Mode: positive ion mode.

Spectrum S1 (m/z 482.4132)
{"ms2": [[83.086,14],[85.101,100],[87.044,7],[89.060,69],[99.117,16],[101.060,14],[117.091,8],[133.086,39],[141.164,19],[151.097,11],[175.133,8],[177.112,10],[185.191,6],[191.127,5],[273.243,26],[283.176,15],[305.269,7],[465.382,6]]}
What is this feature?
Fragments with one fitting formula: 151.097 C6H15O4+, 141.164 C10H21+, 133.086 C6H13O3+, 117.091 C6H13O2+, 101.060 C5H9O2+, 99.117 C7H15+, 89.060 C4H9O2+, 87.044 C4H7O2+, 85.101 C6H13+, 83.086 C6H11+. RT 374 s.

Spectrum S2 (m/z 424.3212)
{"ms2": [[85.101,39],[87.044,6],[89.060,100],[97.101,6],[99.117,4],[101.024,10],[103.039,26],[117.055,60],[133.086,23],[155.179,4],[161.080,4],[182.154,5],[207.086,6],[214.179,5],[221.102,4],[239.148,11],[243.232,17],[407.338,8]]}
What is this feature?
Fragments with one fitting formula: 133.086 C6H13O3+, 117.055 C5H9O3+, 103.039 C4H7O3+, 101.024 C4H5O3+, 97.101 C7H13+, 89.060 C4H9O2+, 87.044 C4H7O2+, 85.101 C6H13+. RT 380 s.

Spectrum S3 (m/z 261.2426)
{"ms2": [[85.101,36,"C6H13+ loss of C9H20O3"],[89.060,100],[99.117,2],[107.070,68,"C4H11O3+ loss of C11H22"]]}
Identity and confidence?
Tentatively 2-(2-undecoxyethoxy)ethanol, CCCCCCCCCCCOCCOCCO or a related isomer (C15H32O3, [M+H]+). (p = 0.52). RT 383 s.
Candidates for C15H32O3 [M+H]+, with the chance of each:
2-(2-undecoxyethoxy)ethanol, CCCCCCCCCCCOCCOCCO (0.43)
other (0.57)

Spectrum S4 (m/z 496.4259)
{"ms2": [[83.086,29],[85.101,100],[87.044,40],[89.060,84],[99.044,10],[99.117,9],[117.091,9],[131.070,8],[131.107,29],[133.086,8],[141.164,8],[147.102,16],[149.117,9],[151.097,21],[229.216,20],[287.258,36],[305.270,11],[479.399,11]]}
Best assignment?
Losses from the precursor: NH3 to 479.399. Fragments with one fitting formula: 151.097 C6H15O4+, 149.117 C7H17O3+, 147.102 C7H15O3+, 141.164 C10H21+, 133.086 C6H13O3+, 131.107 C7H15O2+, 131.070 C6H11O3+, 117.091 C6H13O2+, 99.117 C7H15+, 99.044 C5H7O2+, 89.060 C4H9O2+, 87.044 C4H7O2+, 85.101 C6H13+, 83.086 C6H11+. RT 383 s.

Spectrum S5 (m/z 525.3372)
{"ms2": [[87.044,3],[89.060,10],[99.081,3],[160.043,17],[292.128,3],[371.230,6],[371.277,100,"C19H40NaO5+ loss of C8H10O3"],[433.077,7],[489.147,5],[525.339,88,"C27H50NaO8+ (precursor)"]]}
Best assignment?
C27H50NaO8+; most likely C27H50O8 as [M+Na]+. No structure assigned. This ion alone may not settle the call. (p = 0.81). RT 384 s.

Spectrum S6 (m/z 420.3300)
{"ms2": [[83.049,8,"C5H7O+"],[85.101,8,"C6H13+"],[89.060,28],[107.070,14,"C4H11O3+"],[111.044,43,"C6H7O2+"],[115.075,28,"C6H11O2+"],[125.096,5,"C8H13O+"],[129.055,17,"C6H9O3+"],[133.086,5],[143.070,29,"C7H11O3+"],[155.070,40,"C8H11O3+"],[161.081,26,"C7H13O4+"],[173.081,13,"C8H13O4+"],[187.096,100,"C9H15O4+"],[187.133,19,"C10H19O3+"],[217.107,37,"C10H17O5+"],[243.232,6,"C15H31O2+ loss of C7H15NO4"],[261.243,8,"C15H33O3+ loss of C7H13NO3"]]}
What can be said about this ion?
Tentatively 6-[2-(2-dodecoxyethoxy)ethoxy]-6-oxohexanoic acid, CCCCCCCCCCCCOCCOCCOC(=O)CCCCC(=O)O or a related isomer (C22H42O6, [M+NH4]+). (p = 0.51). RT 389 s.

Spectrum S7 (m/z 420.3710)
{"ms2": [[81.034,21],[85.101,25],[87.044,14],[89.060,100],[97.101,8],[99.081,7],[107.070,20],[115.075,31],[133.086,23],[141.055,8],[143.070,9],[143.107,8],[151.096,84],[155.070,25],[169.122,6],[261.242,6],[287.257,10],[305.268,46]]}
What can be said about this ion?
Fragments with one fitting formula: 169.122 C10H17O2+, 155.070 C8H11O3+, 151.096 C6H15O4+, 143.107 C8H15O2+, 143.070 C7H11O3+, 141.055 C7H9O3+, 133.086 C6H13O3+, 115.075 C6H11O2+, 107.070 C4H11O3+, 99.081 C6H11O+, 97.101 C7H13+, 89.060 C4H9O2+, 87.044 C4H7O2+, 85.101 C6H13+, 81.034 C5H5O+. RT 393 s.

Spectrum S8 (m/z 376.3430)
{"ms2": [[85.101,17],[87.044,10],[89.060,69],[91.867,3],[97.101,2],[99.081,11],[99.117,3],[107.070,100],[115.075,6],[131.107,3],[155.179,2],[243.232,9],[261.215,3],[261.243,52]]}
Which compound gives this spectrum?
Fragments with one fitting formula: 115.075 C6H11O2+, 107.070 C4H11O3+, 99.081 C6H11O+, 89.060 C4H9O2+, 87.044 C4H7O2+, 85.101 C6H13+. Formula candidates: C21H46NO4+ (score 0.49, explains 91%). RT 396 s.

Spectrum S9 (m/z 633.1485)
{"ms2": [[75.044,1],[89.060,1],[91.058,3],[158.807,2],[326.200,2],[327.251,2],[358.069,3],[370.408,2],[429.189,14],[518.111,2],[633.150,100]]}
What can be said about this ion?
Fragments with one fitting formula: 89.060 C4H9O2+, 75.044 C3H7O2+. RT 406 s.

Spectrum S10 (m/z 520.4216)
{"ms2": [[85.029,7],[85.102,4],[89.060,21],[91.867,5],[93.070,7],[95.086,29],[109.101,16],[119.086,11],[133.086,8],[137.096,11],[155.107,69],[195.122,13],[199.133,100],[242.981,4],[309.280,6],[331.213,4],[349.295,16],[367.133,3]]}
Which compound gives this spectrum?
Formula candidates: C28H58NO7+ (score 0.50, explains 83%). The first would be C28H54O7 as [M+NH4]+. If C28H58NO7+: fragments: 349.295 C19H41O5+, 199.133 C11H19O3+, 195.122 C8H19O5+, 155.107 C9H15O2+, 137.096 C9H13O+, 119.086 C9H11+, 109.101 C8H13+, 95.086 C7H11+, 93.070 C7H9+, 85.102 C6H13+, 85.029 C4H5O2+. RT 407 s.

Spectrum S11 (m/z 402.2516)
{"ms2": [[85.101,19,"C6H13+"],[89.060,96,"C4H9O2+"],[97.101,3],[99.117,2],[107.070,7,"C4H11O3+"],[123.079,4],[127.916,2],[133.086,32,"C6H13O3+"],[141.091,5,"C8H13O2+"],[151.096,100,"C6H15O4+"],[194.768,2],[197.154,7,"C12H21O2+"],[243.233,4],[283.263,51],[305.269,91,"C17H37O4+ loss of H3NO3S"]]}
Annotation?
Tentatively 2-[2-(2-undecoxyethoxy)ethoxy]ethyl hydrogen sulfate, CCCCCCCCCCCOCCOCCOCCOS(=O)(=O)O or a related isomer (C17H36O7S, [M+NH4]+). (p = 0.55). RT 407 s.
Candidates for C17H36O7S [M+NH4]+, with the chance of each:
2-[2-(2-undecoxyethoxy)ethoxy]ethyl hydrogen sulfate, CCCCCCCCCCCOCCOCCOCCOS(=O)(=O)O (0.55)
other (0.45)

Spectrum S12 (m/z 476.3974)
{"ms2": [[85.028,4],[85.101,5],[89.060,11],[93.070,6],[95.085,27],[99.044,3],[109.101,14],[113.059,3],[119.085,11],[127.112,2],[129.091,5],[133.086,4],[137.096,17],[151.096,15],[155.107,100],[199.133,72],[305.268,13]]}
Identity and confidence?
Fragments with one fitting formula: 155.107 C9H15O2+, 151.096 C6H15O4+, 137.096 C9H13O+, 129.091 C7H13O2+, 119.085 C9H11+, 109.101 C8H13+, 95.085 C7H11+, 93.070 C7H9+, 89.060 C4H9O2+. RT 408 s.

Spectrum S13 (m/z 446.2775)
{"ms2": [[85.101,17,"C6H13+"],[89.060,94,"C4H9O2+"],[95.086,3],[97.101,5,"C7H13+"],[107.070,8,"C4H11O3+"],[123.081,3],[123.117,3],[133.086,39,"C6H13O3+"],[141.127,4],[151.097,7,"C6H15O4+"],[169.122,8,"C10H17O2+"],[177.112,15,"C8H17O4+"],[195.123,52,"C8H19O5+"],[195.971,5],[199.892,2],[243.231,6],[349.295,100,"C19H41O5+ loss of H3NO3S"],[435.520,3]]}
What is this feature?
Tentatively CCCCCCCCCCCOCCOCCOCCOCCOS(=O)(=O)O or a related isomer (C19H40O8S, [M+NH4]+). Likely class: Organic sulfuric acids and derivatives. (p = 0.60). RT 414 s.
Candidates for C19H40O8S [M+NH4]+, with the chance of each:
CCCCCCCCCCCOCCOCCOCCOCCOS(=O)(=O)O (0.60)
other (0.40)

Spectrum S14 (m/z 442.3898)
{"ms2": [[81.070,8,"C6H9+"],[83.086,3],[87.977,6],[93.070,5,"C7H9+"],[95.086,5,"C7H11+"],[107.085,4,"C8H11+"],[121.102,3],[163.148,10,"C12H19+"],[180.175,23,"C12H22N+"],[181.159,6,"C12H21O+"],[198.186,5,"C12H24NO+"],[208.170,5,"C13H22NO+"],[226.180,100,"C13H24NO2+"],[245.301,3],[252.196,5],[270.207,41,"C15H28NO3+ loss of C11H24O"],[271.190,4],[357.147,10]]}
What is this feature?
C26H52NO4+; most likely C26H51NO4 as [M+H]+. No structure assigned. (p = 0.89). RT 418 s.

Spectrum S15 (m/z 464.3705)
{"ms2": [[85.101,7,"C6H13+"],[89.060,17],[91.868,3],[95.086,6,"C7H11+"],[103.075,5,"C5H11O2+"],[111.081,4,"C7H11O+"],[143.107,24,"C8H15O2+"],[157.122,18,"C9H17O2+"],[165.864,3],[175.133,4,"C9H19O3+"],[237.777,3],[279.812,3],[301.000,3],[318.975,3],[339.236,3],[344.354,3],[369.013,3],[464.373,100,"C26H51NNaO4+ (precursor)"]]}
Identity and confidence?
C26H51NNaO4+; most likely C26H51NO4 as [M+Na]+. No structure assigned. This ion alone may not settle the call. (p = 0.84). RT 419 s.

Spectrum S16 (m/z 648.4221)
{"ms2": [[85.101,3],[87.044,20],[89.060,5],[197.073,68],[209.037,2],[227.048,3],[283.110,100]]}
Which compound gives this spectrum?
Formula candidates: C33H63NO9P+ (score 0.68, explains 96%). The first would be C33H62NO9P as [M+H]+. If C33H63NO9P+: main product ions: 283.110 C14H20O4P+, 87.044 C4H7O2+. RT 419 s.

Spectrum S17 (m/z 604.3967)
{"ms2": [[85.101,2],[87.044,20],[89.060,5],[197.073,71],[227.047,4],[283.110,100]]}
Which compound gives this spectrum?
Formula candidates: C31H59NO8P+ (score 0.72, explains 100%). The first would be C31H58NO8P as [M+H]+. If C31H59NO8P+: peaks explained: 283.110 C14H20O4P+, 227.047 C10H12O4P+, 87.044 C4H7O2+. RT 421 s.

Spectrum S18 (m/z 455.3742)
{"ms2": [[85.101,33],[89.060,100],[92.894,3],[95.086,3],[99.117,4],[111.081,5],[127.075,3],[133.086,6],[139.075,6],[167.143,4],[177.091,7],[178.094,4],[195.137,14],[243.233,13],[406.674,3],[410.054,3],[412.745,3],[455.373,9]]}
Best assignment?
Formula candidates: C27H51O5+ (score 0.51, explains 74%). The first would be C27H50O5 as [M+H]+. If C27H51O5+: assigned ions: 195.137 C12H19O2+, 177.091 C11H13O2+, 139.075 C8H11O2+, 111.081 C7H11O+, 99.117 C7H15+, 85.101 C6H13+. RT 424 s.

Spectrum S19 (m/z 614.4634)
{"ms2": [[141.055,4,"C7H9O3+"],[153.055,5,"C8H9O3+"],[163.039,2],[181.049,11,"C9H9O4+"],[191.107,7,"C12H15O2+"],[209.117,44,"C12H17O3+"],[219.102,7,"C13H15O3+"],[237.112,100,"C13H17O4+"],[265.180,5,"C16H25O3+"],[281.138,5,"C15H21O5+"],[293.175,53,"C17H25O4+"],[337.201,7,"C19H29O5+"]]}
What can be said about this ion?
C34H64NO8+; most likely C34H60O8 as [M+NH4]+. No structure assigned. (p = 0.77). RT 427 s.

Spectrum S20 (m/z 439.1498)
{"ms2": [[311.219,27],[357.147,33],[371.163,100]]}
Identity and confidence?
Formula candidates: C26H24NaO5+ (score 0.12, explains 54%). RT 446 s.

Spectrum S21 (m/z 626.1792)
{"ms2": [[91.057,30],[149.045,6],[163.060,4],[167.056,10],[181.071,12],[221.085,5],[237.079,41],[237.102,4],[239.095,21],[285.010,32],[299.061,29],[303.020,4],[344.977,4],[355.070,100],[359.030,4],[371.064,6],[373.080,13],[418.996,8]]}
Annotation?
Reads as siloxane background ion. (p = 0.95). RT 469 s.

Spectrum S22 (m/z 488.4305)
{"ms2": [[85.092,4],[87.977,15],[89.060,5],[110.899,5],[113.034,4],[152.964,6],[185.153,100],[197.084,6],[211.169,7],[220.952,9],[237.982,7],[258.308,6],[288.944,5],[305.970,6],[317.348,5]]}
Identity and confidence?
Fragments with one fitting formula: 89.060 C4H9O2+. Formula candidates: C28H58NO5+ (score 0.38, explains 39%). RT 473 s.

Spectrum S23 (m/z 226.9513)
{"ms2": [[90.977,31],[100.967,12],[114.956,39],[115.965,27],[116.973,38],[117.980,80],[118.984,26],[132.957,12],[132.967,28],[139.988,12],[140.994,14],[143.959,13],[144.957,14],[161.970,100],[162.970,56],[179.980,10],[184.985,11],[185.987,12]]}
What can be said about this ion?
Reads as inorganic or metal-containing ion. (p = 0.80). RT 486 s.

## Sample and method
Source given for the study: environmental samples
Mass spectrometer: Q Exactive
Material: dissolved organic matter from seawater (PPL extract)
Extract: solid phase extraction (PPL), methanol
Method: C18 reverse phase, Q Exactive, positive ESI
Study: Lab ETNP 2017 and 2018
Keywords: DOM, marine metabolomes
